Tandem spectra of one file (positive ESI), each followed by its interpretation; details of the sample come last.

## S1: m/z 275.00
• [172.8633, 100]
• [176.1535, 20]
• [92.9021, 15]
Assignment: Likely inorganic or metal-containing ion. A better scan would help confirm this. Retention time: 1126 s.

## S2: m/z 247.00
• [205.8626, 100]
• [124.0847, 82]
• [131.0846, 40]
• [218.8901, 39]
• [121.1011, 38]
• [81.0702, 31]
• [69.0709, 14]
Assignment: Likely inorganic or metal-containing ion. A better scan would help confirm this. Retention time: 1126 s.

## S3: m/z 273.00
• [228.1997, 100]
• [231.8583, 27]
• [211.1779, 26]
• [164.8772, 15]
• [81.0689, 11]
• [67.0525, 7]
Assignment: Likely inorganic or metal-containing ion. A better scan would help confirm this. Retention time: 1127 s.

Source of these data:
Organism or sample type: Mus musculus
MS platform: ABI Sciex 5600 TripleTOF
Material: serum
Treatment: none (chow diet)
Genotype: Ahr knockout (Ahr-/-)
Run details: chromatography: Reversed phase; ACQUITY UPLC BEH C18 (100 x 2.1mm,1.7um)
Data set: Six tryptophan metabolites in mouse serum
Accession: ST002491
